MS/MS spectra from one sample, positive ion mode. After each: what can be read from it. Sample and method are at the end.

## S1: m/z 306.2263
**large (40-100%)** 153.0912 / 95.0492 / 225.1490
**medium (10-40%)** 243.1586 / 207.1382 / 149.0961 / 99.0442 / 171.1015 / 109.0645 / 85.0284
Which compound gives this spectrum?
Best ion formula, uncertain: C15H32NO5+. Estimated probability 0.69. Retention time: 87 s.
Peak formulas, by exact mass: 85.0284 = C4H5O2+; 95.0492 = C6H7O+; 99.0442 = C5H7O2+; 109.0645 = C7H9O+; 149.0961 = C10H13O+; 153.0912 = C9H13O2+; 207.1382 = C13H19O2+; 225.1490 = C13H21O3+; 243.1586 = C13H23O4+

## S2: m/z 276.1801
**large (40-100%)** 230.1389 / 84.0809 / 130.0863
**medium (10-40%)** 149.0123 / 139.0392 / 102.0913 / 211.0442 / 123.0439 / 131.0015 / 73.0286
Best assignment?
Composition C13H26NO5+; not identified further. This scan alone may not settle the call. Estimated probability 0.95. Retention time: 88 s.
Peak formulas, by exact mass: 73.0286 = C3H5O2+; 84.0809 = C5H10N+; 102.0913 = C5H12NO+; 123.0439 = C7H7O2+; 130.0863 = C6H12NO2+; 139.0392 = C7H7O3+; 230.1389 = C11H20NO4+

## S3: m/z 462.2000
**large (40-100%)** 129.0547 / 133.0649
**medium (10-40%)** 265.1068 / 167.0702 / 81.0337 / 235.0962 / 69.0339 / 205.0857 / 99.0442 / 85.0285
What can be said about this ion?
Likely formula C20H28O11 ([M+NH4]+, ion C20H32NO11+). Estimated probability 0.81. Retention time: 87 s.
Peak formulas, by exact mass: 69.0339 = C4H5O+; 81.0337 = C5H5O+; 85.0285 = C4H5O2+; 99.0442 = C5H7O2+; 129.0547 = C6H9O3+; 133.0649 = C9H9O+; 167.0702 = C9H11O3+; 205.0857 = C12H13O3+; 235.0962 = C13H15O4+; 265.1068 = C14H17O5+

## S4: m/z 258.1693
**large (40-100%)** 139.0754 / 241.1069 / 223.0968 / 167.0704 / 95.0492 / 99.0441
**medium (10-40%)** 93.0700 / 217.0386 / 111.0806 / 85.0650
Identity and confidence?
Likely formula C13H20O4 ([M+NH4]+, ion C13H24NO4+). Estimated probability 0.78. Retention time: 99 s.
Peak formulas, by exact mass: 85.0650 = C5H9O+; 93.0700 = C7H9+; 95.0492 = C6H7O+; 99.0441 = C5H7O2+; 111.0806 = C7H11O+; 139.0754 = C8H11O2+

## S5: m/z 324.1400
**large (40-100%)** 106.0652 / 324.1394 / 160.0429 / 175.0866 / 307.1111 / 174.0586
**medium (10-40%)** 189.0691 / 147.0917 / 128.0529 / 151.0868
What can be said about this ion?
Tentatively CC1(C)SC(CNC(=O)C(N)c2ccccc2)NC1C(=O)O (C15H21N3O3S, [M+H]+). Class: Carboxylic acids and derivatives. Estimated probability 0.69. Retention time: 97 s.
Structure candidates for C15H21N3O3S [M+H]+, most likely first: CC1(C)SC(CNC(=O)C(N)c2ccccc2)NC1C(=O)O 69%; something else 31%
Peak formulas, by exact mass: 106.0652 = C7H8N+; 128.0529 = C6H10NS+; 147.0917 = C9H11N2+; 151.0868 = C8H11N2O+; 160.0429 = C6H10NO2S+; 174.0586 = C7H12NO2S+; 175.0866 = C10H11N2O+; 189.0691 = C7H13N2O2S+; 307.1111 = C15H19N2O3S+; 324.1394 = C15H22N3O3S+ (precursor)

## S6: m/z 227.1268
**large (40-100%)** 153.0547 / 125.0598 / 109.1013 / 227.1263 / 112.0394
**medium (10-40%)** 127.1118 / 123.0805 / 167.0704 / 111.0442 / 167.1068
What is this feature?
Composition C12H19O4+; not identified further. This scan alone may not settle the call. Estimated probability 0.97. Retention time: 99 s.
Peak formulas, by exact mass: 109.1013 = C8H13+; 111.0442 = C6H7O2+; 123.0805 = C8H11O+; 125.0598 = C7H9O2+; 127.1118 = C8H15O+; 153.0547 = C8H9O3+; 167.0704 = C9H11O3+; 167.1068 = C10H15O2+; 227.1263 = C12H19O4+ (precursor)

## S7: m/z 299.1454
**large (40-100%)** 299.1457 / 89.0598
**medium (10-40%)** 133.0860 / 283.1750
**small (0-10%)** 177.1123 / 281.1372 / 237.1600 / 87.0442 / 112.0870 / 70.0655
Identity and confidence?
Likely formula C13H24O6 ([M+Na]+, ion C13H24NaO6+). This scan alone may not settle the call. Estimated probability 0.82. Retention time: 97 s.
Peak formulas, by exact mass: 87.0442 = C4H7O2+; 89.0598 = C4H9O2+; 133.0860 = C6H13O3+; 177.1123 = C8H17O4+; 281.1372 = C13H22NaO5+; 299.1457 = C13H24NaO6+ (precursor)

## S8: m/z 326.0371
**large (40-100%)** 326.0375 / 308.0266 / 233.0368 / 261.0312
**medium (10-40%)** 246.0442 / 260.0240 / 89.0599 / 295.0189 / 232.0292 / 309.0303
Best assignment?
Likely Urothion, CSc1c(C(O)CO)sc2nc3nc(N)[nH]c(=O)c3nc12 (C11H11N5O3S2, [M+H]+). Estimated probability 0.73. Retention time: 88 s.
Structure candidates for C11H11N5O3S2 [M+H]+, most likely first: Urothion, CSc1c(C(O)CO)sc2nc3nc(N)[nH]c(=O)c3nc12 73%; something else 27%
Peak formulas, by exact mass: 232.0292 = C9H6N5OS+; 246.0442 = C10H8N5OS+; 260.0240 = C10H6N5O2S+; 261.0312 = C10H7N5O2S+•; 295.0189 = C10H9N5O2S2+•; 308.0266 = C11H10N5O2S2+; 326.0375 = C11H12N5O3S2+ (precursor)

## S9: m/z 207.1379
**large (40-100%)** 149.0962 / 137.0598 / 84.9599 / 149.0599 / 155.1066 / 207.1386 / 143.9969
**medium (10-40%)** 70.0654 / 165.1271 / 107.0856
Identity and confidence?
Neutral losses: C2H2O to 165.1271. Low-mass fragments fit 107.0856 C8H11+, 70.0654 C4H8N+. Retention time: 88 s.

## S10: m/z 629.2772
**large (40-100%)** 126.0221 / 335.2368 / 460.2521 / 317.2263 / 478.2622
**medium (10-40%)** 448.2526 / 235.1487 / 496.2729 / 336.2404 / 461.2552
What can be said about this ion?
Best ion formula, uncertain: C26H49N2O11S2+. Estimated probability 0.51. Retention time: 95 s.
Peak formulas, by exact mass: 126.0221 = C2H8NO3S+; 478.2622 = C22H40NO10+; 496.2729 = C22H42NO11+

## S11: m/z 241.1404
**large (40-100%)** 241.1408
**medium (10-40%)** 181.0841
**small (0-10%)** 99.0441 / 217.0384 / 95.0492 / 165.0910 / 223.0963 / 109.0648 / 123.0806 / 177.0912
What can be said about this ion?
Unassigned. Retention time: 99 s.

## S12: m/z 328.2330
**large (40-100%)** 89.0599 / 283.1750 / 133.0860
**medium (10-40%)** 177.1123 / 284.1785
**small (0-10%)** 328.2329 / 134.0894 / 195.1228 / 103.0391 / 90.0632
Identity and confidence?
Tentatively CCOCCOCCOCCOCCOCCOCCO (C14H30O7, [M+NH4]+). Class: Organooxygen compounds. Estimated probability 0.62. Retention time: 94 s.
Structure candidates for C14H30O7 [M+NH4]+, most likely first: CCOCCOCCOCCOCCOCCOCCO 62%; something else 38%
Peak formulas, by exact mass: 89.0599 = C4H9O2+; 103.0391 = C4H7O3+; 133.0860 = C6H13O3+; 177.1123 = C8H17O4+; 195.1228 = C8H19O5+; 283.1750 = C12H27O7+; 328.2329 = C14H34NO7+ (precursor)

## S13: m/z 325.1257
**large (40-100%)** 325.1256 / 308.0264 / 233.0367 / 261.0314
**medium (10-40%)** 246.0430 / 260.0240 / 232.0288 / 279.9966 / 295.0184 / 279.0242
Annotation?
Best ion formula, uncertain: C14H22NaO7+. This scan alone may not settle the call. Much of the strong signal is not assigned to this ion. Retention time: 86 s.

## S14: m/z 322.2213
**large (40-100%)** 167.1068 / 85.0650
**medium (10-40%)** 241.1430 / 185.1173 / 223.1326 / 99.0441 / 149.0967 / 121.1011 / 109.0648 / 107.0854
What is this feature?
Likely formula C15H28O6 ([M+NH4]+, ion C15H32NO6+). Estimated probability 0.85. Retention time: 98 s.
Peak formulas, by exact mass: 85.0650 = C5H9O+; 99.0441 = C5H7O2+; 107.0854 = C8H11+; 109.0648 = C7H9O+; 149.0967 = C10H13O+; 167.1068 = C10H15O2+; 223.1326 = C13H19O3+; 241.1430 = C13H21O4+

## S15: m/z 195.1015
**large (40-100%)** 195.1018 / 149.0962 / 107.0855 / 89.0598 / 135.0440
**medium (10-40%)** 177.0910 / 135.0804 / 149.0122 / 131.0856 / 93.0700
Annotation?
Likely formula C11H14O3 ([M+H]+, ion C11H15O3+). Estimated probability 0.83. Retention time: 86 s.
Peak formulas, by exact mass: 93.0700 = C7H9+; 107.0855 = C8H11+; 131.0856 = C10H11+; 135.0440 = C8H7O2+; 135.0804 = C9H11O+; 149.0962 = C10H13O+; 177.0910 = C11H13O2+; 195.1018 = C11H15O3+ (precursor)

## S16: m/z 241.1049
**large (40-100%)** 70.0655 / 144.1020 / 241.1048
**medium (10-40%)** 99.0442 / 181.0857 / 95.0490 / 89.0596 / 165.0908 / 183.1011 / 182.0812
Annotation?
Low-mass fragments fit 89.0596 C4H9O2+, 70.0655 C4H8N+. Retention time: 87 s.

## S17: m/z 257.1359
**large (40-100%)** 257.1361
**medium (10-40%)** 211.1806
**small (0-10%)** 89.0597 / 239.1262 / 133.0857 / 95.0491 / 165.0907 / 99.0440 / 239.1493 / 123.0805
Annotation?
Best ion formula, uncertain: C11H22NaO5+. This scan alone may not settle the call. Estimated probability 0.73. Retention time: 87 s.
Peak formulas, by exact mass: 89.0597 = C4H9O2+; 95.0491 = C6H7O+; 99.0440 = C5H7O2+; 123.0805 = C8H11O+; 133.0857 = C6H13O3+; 165.0907 = C10H13O2+; 239.1262 = C11H20NaO4+; 257.1361 = C11H22NaO5+ (precursor)

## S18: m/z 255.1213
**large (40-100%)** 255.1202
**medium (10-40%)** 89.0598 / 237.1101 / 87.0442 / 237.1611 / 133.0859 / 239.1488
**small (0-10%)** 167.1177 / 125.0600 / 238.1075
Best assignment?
Likely formula C11H20O5 ([M+Na]+, ion C11H20NaO5+). This scan alone may not settle the call. Estimated probability 0.74. Retention time: 92 s.
Peak formulas, by exact mass: 87.0442 = C4H7O2+; 89.0598 = C4H9O2+; 125.0600 = C7H9O2+; 133.0859 = C6H13O3+; 237.1101 = C11H18NaO4+; 255.1202 = C11H20NaO5+ (precursor)

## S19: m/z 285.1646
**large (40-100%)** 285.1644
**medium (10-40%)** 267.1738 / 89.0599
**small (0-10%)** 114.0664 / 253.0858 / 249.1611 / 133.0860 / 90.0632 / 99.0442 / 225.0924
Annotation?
Low-mass fragments fit 89.0599 C4H9O2+. Retention time: 96 s.

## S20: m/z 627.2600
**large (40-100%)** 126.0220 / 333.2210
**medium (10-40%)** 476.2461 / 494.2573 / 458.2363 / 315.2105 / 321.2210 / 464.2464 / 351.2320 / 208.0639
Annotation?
Likely formula C26H43NO11S2 ([M+NH4]+, ion C26H47N2O11S2+). Estimated probability 0.81. Retention time: 97 s.
Peak formulas, by exact mass: 126.0220 = C2H8NO3S+; 208.0639 = C7H14NO4S+; 476.2461 = C22H38NO10+; 494.2573 = C22H40NO11+

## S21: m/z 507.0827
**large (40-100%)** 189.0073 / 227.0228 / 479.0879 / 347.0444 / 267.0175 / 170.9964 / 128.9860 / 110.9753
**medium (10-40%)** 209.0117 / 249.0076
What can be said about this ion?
Reads as metal adduct ion. Estimated probability 0.75. Retention time: 90 s.

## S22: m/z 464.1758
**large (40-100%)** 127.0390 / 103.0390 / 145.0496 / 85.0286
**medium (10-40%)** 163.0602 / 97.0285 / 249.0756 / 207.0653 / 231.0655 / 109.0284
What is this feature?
[M+NH4]+ of C19H26O12; a weak lead is COc1cc(OC2OC(COC(=O)CC(C)(O)CC(=O)O)C(O)C(O)C2O)ccc1O or something close to it. Estimated probability 0.51. Retention time: 100 s.
Structure candidates for C19H26O12 [M+NH4]+, most likely first: COc1cc(OC2OC(COC(=O)CC(C)(O)CC(=O)O)C(O)C(O)C2O)ccc1O 28%; something else 72%
Peak formulas, by exact mass: 85.0286 = C4H5O2+; 97.0285 = C5H5O2+; 103.0390 = C4H7O3+; 109.0284 = C6H5O2+; 127.0390 = C6H7O3+; 145.0496 = C6H9O4+; 163.0602 = C6H11O5+; 207.0653 = C11H11O4+; 231.0655 = C13H11O4+; 249.0756 = C13H13O5+

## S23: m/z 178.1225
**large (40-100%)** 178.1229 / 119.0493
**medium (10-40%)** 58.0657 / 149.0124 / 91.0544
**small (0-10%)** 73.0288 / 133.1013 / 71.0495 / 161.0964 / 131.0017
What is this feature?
[M]+ of C11H16NO; a weak lead is trimethyl(phenacyl)azanium, C[N+](C)(C)CC(=O)c1ccccc1 or something close to it. Estimated probability 0.51. Retention time: 94 s.
Structure candidates for C11H16NO [M]+, most likely first: trimethyl(phenacyl)azanium, C[N+](C)(C)CC(=O)c1ccccc1 49%; something else 51%
Peak formulas, by exact mass: 58.0657 = C3H8N+; 71.0495 = C4H7O+; 91.0544 = C7H7+; 119.0493 = C8H7O+; 133.1013 = C10H13+; 161.0964 = C11H13O+; 178.1229 = C11H16NO+ (precursor)

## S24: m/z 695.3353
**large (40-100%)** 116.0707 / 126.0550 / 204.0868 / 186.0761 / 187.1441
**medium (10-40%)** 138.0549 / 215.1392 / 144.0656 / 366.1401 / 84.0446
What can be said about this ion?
Best ion formula, uncertain: C29H51N4O15+. Estimated probability 0.75. Retention time: 89 s.
Peak formulas, by exact mass: 84.0446 = C4H6NO+; 116.0707 = C5H10NO2+; 126.0550 = C6H8NO2+; 138.0549 = C7H8NO2+; 144.0656 = C6H10NO3+; 186.0761 = C8H12NO4+; 187.1441 = C9H19N2O2+; 204.0868 = C8H14NO5+; 215.1392 = C10H19N2O3+; 366.1401 = C14H24NO10+

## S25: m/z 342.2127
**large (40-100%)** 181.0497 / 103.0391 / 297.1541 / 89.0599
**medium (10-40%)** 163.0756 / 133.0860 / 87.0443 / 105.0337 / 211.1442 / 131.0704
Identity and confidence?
Likely formula C14H28O8 ([M+NH4]+, ion C14H32NO8+). Estimated probability 0.86. Retention time: 95 s.
Structure candidates for C14H28O8 [M+NH4]+, most likely first: CCOC(=O)COCCOCCOCCOCCOCCO 12%; something else 88%
Peak formulas, by exact mass: 87.0443 = C4H7O2+; 89.0599 = C4H9O2+; 103.0391 = C4H7O3+; 105.0337 = C7H5O+; 131.0704 = C6H11O3+; 133.0860 = C6H13O3+; 163.0756 = C10H11O2+; 181.0497 = C9H9O4+; 297.1541 = C12H25O8+

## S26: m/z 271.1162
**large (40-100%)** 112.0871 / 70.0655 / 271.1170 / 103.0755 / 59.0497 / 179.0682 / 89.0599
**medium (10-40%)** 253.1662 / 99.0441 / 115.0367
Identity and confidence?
Low-mass fragments fit 89.0599 C4H9O2+, 70.0655 C4H8N+, 59.0497 C3H7O+. Retention time: 101 s.

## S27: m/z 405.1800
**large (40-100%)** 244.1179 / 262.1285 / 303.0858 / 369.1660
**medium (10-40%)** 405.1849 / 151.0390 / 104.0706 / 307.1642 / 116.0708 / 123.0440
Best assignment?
Low-mass fragments fit 116.0708 C5H10NO2+, 104.0706 C4H10NO2+. Retention time: 90 s.

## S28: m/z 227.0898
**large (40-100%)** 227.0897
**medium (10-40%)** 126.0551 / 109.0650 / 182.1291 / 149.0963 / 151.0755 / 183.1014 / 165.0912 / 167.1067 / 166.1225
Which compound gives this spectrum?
No annotation. Retention time: 90 s.

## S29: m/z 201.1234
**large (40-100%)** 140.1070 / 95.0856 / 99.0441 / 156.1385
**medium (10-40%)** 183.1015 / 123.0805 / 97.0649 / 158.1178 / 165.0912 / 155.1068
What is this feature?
Composition C9H17N2O3+; not identified further. This scan alone may not settle the call. Estimated probability 0.98. Retention time: 99 s.
Peak formulas, by exact mass: 95.0856 = C7H11+; 97.0649 = C6H9O+; 99.0441 = C5H7O2+; 123.0805 = C8H11O+; 140.1070 = C8H14NO+; 158.1178 = C8H16NO2+

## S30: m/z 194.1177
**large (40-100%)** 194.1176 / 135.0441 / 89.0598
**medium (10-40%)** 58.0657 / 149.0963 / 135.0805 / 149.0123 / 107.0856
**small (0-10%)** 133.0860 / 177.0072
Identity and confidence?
Likely formula C11H15NO2 ([M+H]+, ion C11H16NO2+). Estimated probability 0.82. Retention time: 92 s.
Structure candidates for C11H15NO2 [M+H]+, most likely first: 1,3-Benzodioxolylbutanamine, CCC(N)Cc1ccc2c(c1)OCO2 7%; 3,4-Methylenedioxy-N-methylamphetamine (MDMA), CNC(C)Cc1ccc2c(c1)OCO2 4%; something else 89%
Peak formulas, by exact mass: 58.0657 = C3H8N+; 107.0856 = C8H11+; 135.0441 = C8H7O2+; 135.0805 = C9H11O+; 149.0963 = C10H13O+; 194.1176 = C11H16NO2+ (precursor)

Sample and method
Organism or sample type: Homo sapiens
Instrument: Q Exactive
Run details: time: day 2; extract: ethanol-water (9:1); material: feces; method: C18 reverse phase, positive ESI, Q Exactive
